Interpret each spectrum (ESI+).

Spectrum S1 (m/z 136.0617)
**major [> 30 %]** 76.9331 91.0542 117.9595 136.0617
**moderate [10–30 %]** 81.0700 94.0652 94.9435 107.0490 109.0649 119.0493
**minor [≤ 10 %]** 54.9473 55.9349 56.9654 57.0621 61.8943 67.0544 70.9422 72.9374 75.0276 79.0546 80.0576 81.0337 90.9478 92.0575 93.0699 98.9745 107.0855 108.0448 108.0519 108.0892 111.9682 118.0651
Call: Ion formula probably C5H6N5+. This spectrum alone may not be enough to confirm it. Retention 1.0 min.

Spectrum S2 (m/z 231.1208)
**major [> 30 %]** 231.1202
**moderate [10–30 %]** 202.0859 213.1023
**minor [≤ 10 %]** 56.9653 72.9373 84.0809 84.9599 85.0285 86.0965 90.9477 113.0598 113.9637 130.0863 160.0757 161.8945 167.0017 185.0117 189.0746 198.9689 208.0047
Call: By mass alone: 113.0598 C6H9O2+, 86.0965 C5H12N+, 85.0285 C4H5O2+, 84.0809 C5H10N+. Often a marker: 84.0809 (lysine or pipecolate immonium); isomers are possible. Retention 1.0 min.

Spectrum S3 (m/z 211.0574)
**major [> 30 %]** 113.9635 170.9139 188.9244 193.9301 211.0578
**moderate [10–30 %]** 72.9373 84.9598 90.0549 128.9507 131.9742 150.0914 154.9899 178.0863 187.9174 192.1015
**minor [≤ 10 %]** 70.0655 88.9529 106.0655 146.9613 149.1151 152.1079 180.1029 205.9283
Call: By mass alone: 90.0549 C3H8NO2+. Retention 1.0 min.

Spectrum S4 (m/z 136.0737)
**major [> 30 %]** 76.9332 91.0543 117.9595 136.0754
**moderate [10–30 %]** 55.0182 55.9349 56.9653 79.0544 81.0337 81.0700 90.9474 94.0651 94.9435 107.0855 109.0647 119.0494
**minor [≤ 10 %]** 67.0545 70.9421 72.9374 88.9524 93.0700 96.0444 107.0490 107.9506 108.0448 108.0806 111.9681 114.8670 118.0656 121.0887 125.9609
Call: By mass alone: 109.0647 C7H9O+, 107.0490 C7H7O+, 96.0444 C5H6NO+, 94.0651 C6H8N+, 81.0700 C6H9+, 55.0182 C3H3O+. Retention 1.0 min.

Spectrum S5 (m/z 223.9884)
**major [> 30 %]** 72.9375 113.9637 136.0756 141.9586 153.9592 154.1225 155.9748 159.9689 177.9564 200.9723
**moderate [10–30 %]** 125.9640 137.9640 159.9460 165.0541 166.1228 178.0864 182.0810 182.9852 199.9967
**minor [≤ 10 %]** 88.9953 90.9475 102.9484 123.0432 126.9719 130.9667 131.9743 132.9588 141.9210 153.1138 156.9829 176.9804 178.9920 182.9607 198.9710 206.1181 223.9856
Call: Reads as iron adduct ion (FeC7H8N2O3+). (p = 0.93). Retention 1.1 min.

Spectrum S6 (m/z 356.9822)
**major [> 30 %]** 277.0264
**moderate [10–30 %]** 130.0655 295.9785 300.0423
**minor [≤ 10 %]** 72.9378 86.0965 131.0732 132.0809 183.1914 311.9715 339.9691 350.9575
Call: Losses from the precursor: SO3 to 277.0264. By mass alone: 132.0809 C9H10N+, 130.0655 C9H8N+. Often a marker: 130.0655 (indole methylene); isomers are possible. Retention 0.9 min.

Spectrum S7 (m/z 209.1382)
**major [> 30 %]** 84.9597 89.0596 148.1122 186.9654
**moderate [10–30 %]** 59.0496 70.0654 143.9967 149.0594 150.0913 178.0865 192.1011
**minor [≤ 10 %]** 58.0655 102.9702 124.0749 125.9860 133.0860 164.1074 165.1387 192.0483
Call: By mass alone: 165.1387 C10H17N2+, 164.1074 C10H14NO+, 150.0913 C9H12NO+, 133.0860 C6H13O3+, 89.0596 C4H9O2+, 70.0654 C4H8N+, 59.0496 C3H7O+, 58.0655 C3H8N+. Often a marker: 89.0596 (polyethylene glycol unit), 70.0654 (proline immonium); isomers are possible. Retention 1.1 min.

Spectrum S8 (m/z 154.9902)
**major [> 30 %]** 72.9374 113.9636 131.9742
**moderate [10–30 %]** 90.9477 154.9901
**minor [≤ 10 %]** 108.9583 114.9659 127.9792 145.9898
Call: Likely inorganic or metal-containing ion. (p = 0.80). Retention 1.1 min.

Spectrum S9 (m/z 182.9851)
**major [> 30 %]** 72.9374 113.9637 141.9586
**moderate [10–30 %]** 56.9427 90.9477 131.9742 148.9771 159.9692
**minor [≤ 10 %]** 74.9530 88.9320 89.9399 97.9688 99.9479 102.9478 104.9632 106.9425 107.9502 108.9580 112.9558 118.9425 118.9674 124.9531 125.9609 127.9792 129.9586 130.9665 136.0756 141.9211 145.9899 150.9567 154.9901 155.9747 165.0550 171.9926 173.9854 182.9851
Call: Likely inorganic or metal-containing ion. (p = 0.80). Retention 1.1 min.

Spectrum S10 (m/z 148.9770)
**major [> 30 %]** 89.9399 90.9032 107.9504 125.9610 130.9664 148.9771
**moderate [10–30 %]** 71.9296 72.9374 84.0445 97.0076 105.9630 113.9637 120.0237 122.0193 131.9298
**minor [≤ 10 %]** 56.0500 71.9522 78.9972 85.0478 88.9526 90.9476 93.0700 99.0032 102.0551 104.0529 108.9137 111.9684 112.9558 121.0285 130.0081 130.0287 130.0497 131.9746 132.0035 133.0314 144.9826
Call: Likely inorganic or metal-containing ion. (p = 0.80). Retention 1.0 min.

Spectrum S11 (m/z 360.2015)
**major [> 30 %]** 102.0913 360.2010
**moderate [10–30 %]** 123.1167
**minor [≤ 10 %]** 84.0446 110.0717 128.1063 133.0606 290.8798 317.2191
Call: C17H30NO7+; most likely C17H29NO7 as [M+H]+. No structure assigned. (p = 0.90). Retention 1.1 min.
Assigned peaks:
  m/z 102.0913 C5H12NO+
  m/z 123.1167 C9H15+
  m/z 360.2010 C17H30NO7+ precursor
Ranked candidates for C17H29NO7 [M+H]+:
  CC1(C)CC(OC(=O)CC(CC(=O)O)C(=O)O)CC(C)(C)N1CCO (in silico), p=0.13
  something else, p=0.87

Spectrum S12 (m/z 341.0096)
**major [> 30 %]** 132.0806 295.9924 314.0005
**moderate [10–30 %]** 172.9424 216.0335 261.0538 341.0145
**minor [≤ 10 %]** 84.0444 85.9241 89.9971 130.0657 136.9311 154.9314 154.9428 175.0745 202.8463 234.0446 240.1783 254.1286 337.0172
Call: Losses from the precursor: SO3 to 261.0538. By mass alone: 132.0806 C9H10N+, 130.0657 C9H8N+, 84.0444 C4H6NO+. Retention 0.9 min.

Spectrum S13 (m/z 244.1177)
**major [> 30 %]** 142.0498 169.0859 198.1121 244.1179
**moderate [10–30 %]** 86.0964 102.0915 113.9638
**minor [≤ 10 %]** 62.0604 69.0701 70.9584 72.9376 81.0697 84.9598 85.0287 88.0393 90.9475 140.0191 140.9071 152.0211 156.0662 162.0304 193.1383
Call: C11H18NO5+; most likely C11H17NO5 as [M+H]+. No structure assigned. (p = 0.89). Retention 1.1 min.
Assigned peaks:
  m/z 69.0701 C5H9+
  m/z 81.0697 C6H9+
  m/z 85.0287 C4H5O2+
  m/z 86.0964 C5H12N+
  m/z 88.0393 C3H6NO2+
  m/z 102.0915 C5H12NO+
  m/z 142.0498 C6H8NO3+
  m/z 156.0662 C7H10NO3+
  m/z 169.0859 C9H13O3+
  m/z 198.1121 C10H16NO3+
  m/z 244.1179 C11H18NO5+ precursor
Ranked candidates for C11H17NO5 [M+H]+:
  CC(C)CC(NC(=O)C1=COCCO1)C(=O)O, p=0.18
  CCC(C)C(NC(=O)C1=COCCO1)C(=O)O, p=0.17
  CC(C)CC(C(=O)O)N1CC(C(=O)O)CC1=O, p=0.07
  something else, p=0.58

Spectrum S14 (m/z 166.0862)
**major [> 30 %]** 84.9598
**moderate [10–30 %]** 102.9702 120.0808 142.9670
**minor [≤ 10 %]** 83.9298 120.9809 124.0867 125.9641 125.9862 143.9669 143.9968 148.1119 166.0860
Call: Composition C9H12NO2+; not identified further. Much of the strong signal is not assigned to this ion. Retention 1.0 min.

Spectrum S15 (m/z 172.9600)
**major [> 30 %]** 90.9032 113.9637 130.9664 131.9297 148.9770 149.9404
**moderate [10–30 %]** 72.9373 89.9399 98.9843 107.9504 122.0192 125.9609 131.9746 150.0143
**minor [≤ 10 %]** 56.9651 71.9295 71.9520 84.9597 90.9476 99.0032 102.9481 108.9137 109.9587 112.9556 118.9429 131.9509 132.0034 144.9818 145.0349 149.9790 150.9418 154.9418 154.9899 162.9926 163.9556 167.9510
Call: Likely inorganic or metal-containing ion. (p = 0.80). Retention 1.1 min.

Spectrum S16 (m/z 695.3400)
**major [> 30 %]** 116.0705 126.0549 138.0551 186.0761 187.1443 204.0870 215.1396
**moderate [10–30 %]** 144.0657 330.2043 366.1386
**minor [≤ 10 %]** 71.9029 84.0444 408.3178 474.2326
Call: By mass alone: 144.0657 C6H10NO3+, 138.0551 C7H8NO2+, 126.0549 C6H8NO2+, 116.0705 C5H10NO2+, 84.0444 C4H6NO+. Retention 1.0 min.

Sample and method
Species: Mus musculus
Acquired on: Q Exactive
Sample: treatment: sleep deprivation; method: C18 reverse phase, positive mode, Q Exactive; material: serum; extract: methanol-water (4:1); strain: C57BL/6N
Dataset: ONR Primary - plasma
Tags: sleep, GNPS, plasma, metabolomics
Repository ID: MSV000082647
